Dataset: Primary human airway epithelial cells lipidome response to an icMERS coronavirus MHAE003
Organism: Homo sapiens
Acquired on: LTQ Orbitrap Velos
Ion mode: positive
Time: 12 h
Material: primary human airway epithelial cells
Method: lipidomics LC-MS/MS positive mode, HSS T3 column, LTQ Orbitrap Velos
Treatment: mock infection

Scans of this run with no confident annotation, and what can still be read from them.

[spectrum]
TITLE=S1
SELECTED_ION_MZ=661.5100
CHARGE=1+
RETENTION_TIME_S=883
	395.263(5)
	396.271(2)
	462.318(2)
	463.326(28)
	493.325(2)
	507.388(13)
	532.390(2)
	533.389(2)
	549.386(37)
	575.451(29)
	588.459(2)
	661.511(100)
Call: Reads as inorganic or metal-containing ion. This scan alone may not settle the call.

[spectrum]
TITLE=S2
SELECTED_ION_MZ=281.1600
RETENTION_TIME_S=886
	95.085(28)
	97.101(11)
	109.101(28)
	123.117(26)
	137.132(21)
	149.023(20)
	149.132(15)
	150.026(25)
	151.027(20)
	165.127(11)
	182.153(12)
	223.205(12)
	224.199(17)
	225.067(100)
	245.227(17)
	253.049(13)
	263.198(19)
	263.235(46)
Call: Low-mass fragments fit 149.132 C11H17+, 97.101 C7H13+. Formula: undetermined. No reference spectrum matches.

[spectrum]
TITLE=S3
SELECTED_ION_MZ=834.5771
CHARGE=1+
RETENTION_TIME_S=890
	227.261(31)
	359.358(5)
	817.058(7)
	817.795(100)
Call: Best ion formula, uncertain: C40H84NO16+. This scan alone may not settle the call. Much of the strong signal is not assigned to this ion.

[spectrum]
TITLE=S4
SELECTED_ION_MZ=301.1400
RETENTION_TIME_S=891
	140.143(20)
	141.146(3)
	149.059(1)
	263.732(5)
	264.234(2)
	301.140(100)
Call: Best ion formula, uncertain: C16H22NaO4+. This scan alone may not settle the call.

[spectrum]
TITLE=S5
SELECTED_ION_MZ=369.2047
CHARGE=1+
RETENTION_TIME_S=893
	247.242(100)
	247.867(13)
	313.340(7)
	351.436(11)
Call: The ion is C23H29O4+. This scan alone may not settle the call. Much of the strong signal is not assigned to this ion.

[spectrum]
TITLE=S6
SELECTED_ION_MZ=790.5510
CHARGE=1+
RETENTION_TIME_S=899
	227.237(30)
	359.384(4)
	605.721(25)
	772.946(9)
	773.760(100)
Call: The ion is C38H80NO15+. This scan alone may not settle the call. Much of the strong signal is not assigned to this ion.

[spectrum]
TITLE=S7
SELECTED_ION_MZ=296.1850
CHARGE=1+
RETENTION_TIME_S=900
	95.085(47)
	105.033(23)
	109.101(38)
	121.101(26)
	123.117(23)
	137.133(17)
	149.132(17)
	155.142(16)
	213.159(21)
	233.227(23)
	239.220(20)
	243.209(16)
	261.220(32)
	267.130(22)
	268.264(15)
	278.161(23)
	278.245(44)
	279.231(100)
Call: Best ion formula, uncertain: C16H26NO4+.

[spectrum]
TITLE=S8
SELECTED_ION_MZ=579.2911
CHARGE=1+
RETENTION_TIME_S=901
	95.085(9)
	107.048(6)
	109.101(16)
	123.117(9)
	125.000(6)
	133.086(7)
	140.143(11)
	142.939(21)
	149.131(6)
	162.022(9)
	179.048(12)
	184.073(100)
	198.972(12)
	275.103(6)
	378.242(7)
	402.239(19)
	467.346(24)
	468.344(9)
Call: Low-mass fragments fit 140.143 C9H18N+, 133.086 C6H13O3+, 123.117 C9H15+, 109.101 C8H13+, 95.085 C7H11+. Formula: undetermined. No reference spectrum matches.

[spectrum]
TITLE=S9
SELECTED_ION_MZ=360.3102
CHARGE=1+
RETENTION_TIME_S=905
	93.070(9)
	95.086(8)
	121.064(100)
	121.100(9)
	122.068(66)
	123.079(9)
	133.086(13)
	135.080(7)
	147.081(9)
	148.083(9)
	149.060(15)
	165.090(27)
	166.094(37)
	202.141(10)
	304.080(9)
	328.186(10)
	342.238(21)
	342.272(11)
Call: Low-mass fragments fit 95.086 C7H11+, 93.070 C7H9+. Formula: undetermined. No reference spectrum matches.

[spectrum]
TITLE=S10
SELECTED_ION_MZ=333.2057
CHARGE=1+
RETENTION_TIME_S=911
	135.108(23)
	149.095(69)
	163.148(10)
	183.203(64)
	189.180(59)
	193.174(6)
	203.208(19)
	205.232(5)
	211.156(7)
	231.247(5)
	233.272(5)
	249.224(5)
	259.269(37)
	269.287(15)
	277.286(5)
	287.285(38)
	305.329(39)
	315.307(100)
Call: The ion is C20H29O4+. This scan alone may not settle the call. Much of the strong signal is not assigned to this ion.

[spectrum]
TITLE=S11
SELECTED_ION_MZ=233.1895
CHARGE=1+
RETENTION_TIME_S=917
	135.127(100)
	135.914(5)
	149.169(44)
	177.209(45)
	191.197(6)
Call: The ion is C16H25O+. This scan alone may not settle the call. Much of the strong signal is not assigned to this ion.

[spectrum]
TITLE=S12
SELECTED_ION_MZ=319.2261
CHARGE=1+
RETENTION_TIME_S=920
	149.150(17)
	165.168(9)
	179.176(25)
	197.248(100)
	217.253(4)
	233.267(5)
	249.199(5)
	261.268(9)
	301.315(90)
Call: The ion is C20H31O3+. This scan alone may not settle the call. Much of the strong signal is not assigned to this ion.

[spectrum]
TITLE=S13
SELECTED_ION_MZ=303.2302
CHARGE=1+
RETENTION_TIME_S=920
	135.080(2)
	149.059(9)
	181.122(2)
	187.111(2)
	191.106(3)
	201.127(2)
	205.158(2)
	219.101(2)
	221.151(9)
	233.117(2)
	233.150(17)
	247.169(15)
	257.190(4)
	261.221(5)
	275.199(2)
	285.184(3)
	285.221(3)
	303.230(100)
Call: Ion C20H31O2+, likely [M+H]+ of C20H30O2; structure open.
Peak formulas, by exact mass: 135.080 C9H11O+ (loss of C11H20O); 149.059 C9H9O2+ (loss of C11H22); 181.122 C11H17O2+ (loss of C9H14); 187.111 C13H15O+ (loss of C7H16O); 191.106 C12H15O2+ (loss of C8H16); 201.127 C14H17O+ (loss of C6H14O); 205.158 C14H21O+ (loss of C6H10O); 247.169 C16H23O2+ (loss of C4H8); 257.190 C18H25O+ (loss of C2H6O); 261.221 C18H29O+ (loss of C2H2O); 275.199 C18H27O2+ (loss of C2H4); 285.221 C20H29O+ (loss of H2O); 303.230 C20H31O2+ precursor

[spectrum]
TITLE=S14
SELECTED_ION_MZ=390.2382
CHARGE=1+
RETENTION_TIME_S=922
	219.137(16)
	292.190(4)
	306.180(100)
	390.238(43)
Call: Ion C21H32N3O4+, likely [M+H]+ of C21H31N3O4; structure open.
Peak formulas, by exact mass: 219.137 C14H19O2+ (loss of C7H13N3O2); 292.190 C17H26NO3+ (loss of C4H6N2O); 306.180 C16H24N3O3+ (loss of C5H8O); 390.238 C21H32N3O4+ precursor

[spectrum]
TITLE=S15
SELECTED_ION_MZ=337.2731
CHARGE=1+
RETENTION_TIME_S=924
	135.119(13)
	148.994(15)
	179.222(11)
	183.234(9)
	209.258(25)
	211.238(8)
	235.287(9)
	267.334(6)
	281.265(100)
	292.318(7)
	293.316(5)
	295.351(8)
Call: The ion is C21H37O3+. This scan alone may not settle the call. Much of the strong signal is not assigned to this ion.

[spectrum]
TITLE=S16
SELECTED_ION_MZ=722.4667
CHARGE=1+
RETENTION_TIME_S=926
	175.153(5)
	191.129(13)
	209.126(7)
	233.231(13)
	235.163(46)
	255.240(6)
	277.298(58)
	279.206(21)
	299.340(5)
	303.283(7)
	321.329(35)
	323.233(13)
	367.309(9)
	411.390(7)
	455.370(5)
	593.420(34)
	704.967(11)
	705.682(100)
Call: The ion is C36H68NO13+. This scan alone may not settle the call. Much of the strong signal is not assigned to this ion.

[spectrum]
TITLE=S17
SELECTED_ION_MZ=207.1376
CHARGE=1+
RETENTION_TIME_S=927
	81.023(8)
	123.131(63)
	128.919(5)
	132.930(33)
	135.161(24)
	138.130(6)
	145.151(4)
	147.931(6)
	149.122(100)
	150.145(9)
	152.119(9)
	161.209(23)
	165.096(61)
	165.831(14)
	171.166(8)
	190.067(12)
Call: The ion is C13H19O2+. This scan alone may not settle the call. Much of the strong signal is not assigned to this ion.

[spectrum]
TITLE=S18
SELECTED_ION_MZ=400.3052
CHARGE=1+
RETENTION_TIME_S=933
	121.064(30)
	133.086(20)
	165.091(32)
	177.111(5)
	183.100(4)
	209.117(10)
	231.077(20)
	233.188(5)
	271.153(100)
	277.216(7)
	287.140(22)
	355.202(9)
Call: Likely Triton X-45(n=4), CC(C)(C)CC(C)(C)c1ccc(OCCOCCOCCOCCO)cc1 (C22H38O5, [M+NH4]+).
Peak formulas, by exact mass: 121.064 C8H9O+; 165.091 C10H13O2+; 183.100 C10H15O3+; 209.117 C12H17O3+ (loss of C10H25NO2); 271.153 C14H23O5+ from *c1ccc(OCCOCCOCCOCCO)cc1
Ranked candidates for C22H38O5 [M+NH4]+: Triton X-45(n=4), CC(C)(C)CC(C)(C)c1ccc(OCCOCCOCCOCCO)cc1: 72%; CCCCCC(C)(C)c1ccc(OCCOCCOCCOCCO)cc1: 4%; none of these: 24%

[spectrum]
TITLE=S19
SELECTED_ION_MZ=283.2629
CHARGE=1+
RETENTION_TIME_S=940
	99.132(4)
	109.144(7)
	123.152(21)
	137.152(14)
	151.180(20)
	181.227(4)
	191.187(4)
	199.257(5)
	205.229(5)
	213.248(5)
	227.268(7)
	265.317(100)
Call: The ion is C18H35O2+. This scan alone may not settle the call. Much of the strong signal is not assigned to this ion.

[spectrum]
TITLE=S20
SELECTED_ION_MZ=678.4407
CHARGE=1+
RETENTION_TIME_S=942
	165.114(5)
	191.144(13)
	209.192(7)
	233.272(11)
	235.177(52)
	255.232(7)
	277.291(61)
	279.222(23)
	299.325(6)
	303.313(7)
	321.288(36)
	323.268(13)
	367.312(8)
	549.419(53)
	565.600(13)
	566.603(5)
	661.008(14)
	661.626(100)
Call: The ion is C34H64NO12+. This scan alone may not settle the call. Much of the strong signal is not assigned to this ion.

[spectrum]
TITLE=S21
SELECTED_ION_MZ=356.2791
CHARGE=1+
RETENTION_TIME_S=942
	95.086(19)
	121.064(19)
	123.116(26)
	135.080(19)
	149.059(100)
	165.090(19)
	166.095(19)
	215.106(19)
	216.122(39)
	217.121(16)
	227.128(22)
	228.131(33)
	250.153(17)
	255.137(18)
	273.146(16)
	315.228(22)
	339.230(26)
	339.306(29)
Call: Best ion formula, uncertain: C20H38NO4+.
Peak formulas, by exact mass: 95.086 C7H11+; 121.064 C8H9O+; 123.116 C9H15+; 135.080 C9H11O+; 149.059 C9H9O2+; 165.090 C10H13O2+ (loss of C10H25NO2); 216.122 C10H18NO4+ (loss of C10H20); 227.128 C12H19O4+ (loss of C8H19N)

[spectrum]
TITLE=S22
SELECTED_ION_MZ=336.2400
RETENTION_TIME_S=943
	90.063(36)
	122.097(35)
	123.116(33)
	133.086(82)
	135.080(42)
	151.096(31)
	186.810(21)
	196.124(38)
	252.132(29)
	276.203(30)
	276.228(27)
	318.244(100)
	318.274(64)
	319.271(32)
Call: Low-mass fragments fit 133.086 C6H13O3+, 123.116 C9H15+, 122.097 C8H12N+. Commonly read as 133.086 (polyethylene glycol unit), though other structures fit. Formula: undetermined. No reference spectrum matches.

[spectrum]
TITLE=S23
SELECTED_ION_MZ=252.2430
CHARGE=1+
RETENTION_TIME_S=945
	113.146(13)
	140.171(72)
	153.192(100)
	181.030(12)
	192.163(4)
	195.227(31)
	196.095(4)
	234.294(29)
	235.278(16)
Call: The ion is C15H30N3+. This scan alone may not settle the call. Much of the strong signal is not assigned to this ion.

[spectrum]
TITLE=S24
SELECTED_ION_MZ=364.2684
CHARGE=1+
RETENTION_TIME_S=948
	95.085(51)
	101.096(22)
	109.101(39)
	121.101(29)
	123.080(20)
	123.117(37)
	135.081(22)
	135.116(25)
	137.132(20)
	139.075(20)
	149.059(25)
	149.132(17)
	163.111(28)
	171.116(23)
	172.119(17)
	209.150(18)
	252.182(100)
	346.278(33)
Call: Formula candidates: C18H38NO6+ (score 0.55, explains 83%). If C18H38NO6+: main product ions: 252.182 C11H26NO5+, 171.116 C13H15+, 163.111 C11H15O+, 149.132 C11H17+, 149.059 C9H9O2+, 139.075 C8H11O2+, 137.132 C10H17+, 135.116 C10H15+, 135.081 C9H11O+, 123.117 C9H15+, 123.080 C8H11O+, 121.101 C9H13+, 109.101 C8H13+, 101.096 C6H13O+, 95.085 C7H11+. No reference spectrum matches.

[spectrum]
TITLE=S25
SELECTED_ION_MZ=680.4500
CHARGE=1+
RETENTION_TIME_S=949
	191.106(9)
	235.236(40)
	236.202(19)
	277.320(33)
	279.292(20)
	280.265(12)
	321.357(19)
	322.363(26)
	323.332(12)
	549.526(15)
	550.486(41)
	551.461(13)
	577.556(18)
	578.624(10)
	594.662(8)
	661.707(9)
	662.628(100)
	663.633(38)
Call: Best ion formula, uncertain: C34H64NO12+. The selected precursor is its M+2 isotope peak.
